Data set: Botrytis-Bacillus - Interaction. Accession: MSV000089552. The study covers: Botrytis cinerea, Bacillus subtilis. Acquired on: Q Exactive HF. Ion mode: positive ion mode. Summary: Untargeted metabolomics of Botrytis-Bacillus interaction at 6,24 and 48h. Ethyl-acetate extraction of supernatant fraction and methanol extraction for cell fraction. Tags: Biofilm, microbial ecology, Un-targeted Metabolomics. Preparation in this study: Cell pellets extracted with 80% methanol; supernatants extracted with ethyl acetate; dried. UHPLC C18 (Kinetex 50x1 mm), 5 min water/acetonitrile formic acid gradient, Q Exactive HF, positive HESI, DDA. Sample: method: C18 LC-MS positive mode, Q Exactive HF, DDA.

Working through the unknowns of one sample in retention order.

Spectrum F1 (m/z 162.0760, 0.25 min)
97.029 999 C5H5O2+
144.065 522 C6H10NO3+
69.034 386 C4H5O+
162.076 344 C6H12NO4+ precursor
103.039 299 C4H7O3+
84.045 278 C4H6NO+
72.045 273 C3H6NO+
115.039 267 C5H7O3+
60.081 251 C3H10N+
127.039 239 C6H7O3+
85.029 226 C4H5O2+
96.045 208 C5H6NO+
60.045 203 C2H6NO+
98.060 162 C5H8NO+
-> [M+H-H2O]+ of C6H13NO5; a weak lead is Glucosamine, NC1C(O)OC(CO)C(O)C1O or something close to it. Confidence 0.65.
Structure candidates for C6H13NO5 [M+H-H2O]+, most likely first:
- Glucosamine, NC1C(O)OC(CO)C(O)C1O 34%
- 1-amino-3,4,5,6-tetrahydroxyhexan-2-one, NCC(=O)C(O)C(O)C(O)CO 15%
- 3-amino-3-deoxy-glucopyranose, NC1C(O)C(O)OC(CO)C1O 9%
- 2-amino-3,4,5,6-tetrahydroxyhexanal, NC(C=O)C(O)C(O)C(O)CO 6%
- 4-amino-2-(hydroxymethyl)oxane-2,3,5-triol, NC1C(O)COC(O)(CO)C1O 4%
- none of these 32%

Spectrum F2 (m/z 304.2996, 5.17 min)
304.300 999 C21H38N+ precursor
91.055 874 C7H7+
212.238 377 C14H30N+
58.066 320 C3H8N+
217.838 234
217.817 163
220.129 129
217.859 98
220.161 67
217.790 56
217.886 47
217.760 44
65.050 39
98.102 37
-> Benzododecinium, CCCCCCCCCCCC[N+](C)(C)Cc1ccccc1 or a close isomer (C21H38N, [M]+). This scan alone may not settle the call. Confidence 0.92.
Structure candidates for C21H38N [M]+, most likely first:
- Benzododecinium, CCCCCCCCCCCC[N+](C)(C)Cc1ccccc1 92%
- none of these 8%

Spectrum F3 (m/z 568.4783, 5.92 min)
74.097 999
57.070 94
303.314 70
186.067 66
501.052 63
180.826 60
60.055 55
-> Low-mass fragments fit 74.097 C4H12N+, 57.070 C4H9+.

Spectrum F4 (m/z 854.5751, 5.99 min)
551.502 999
95.086 339 C7H11+
81.070 298 C6H9+
71.086 252 C5H11+
109.101 246 C8H13+
83.086 196 C6H11+
97.101 175 C7H13+
220.036 158 C7H11NO5P+
69.070 154 C5H9+
188.092 150 C8H14NO4+
67.055 141 C5H7+
85.102 126 C6H13+
224.036 122
123.117 92 C9H15+
-> Composition C43H85NO13P+; not identified further. Likely class: Glycerophospholipids. Confidence 0.92.
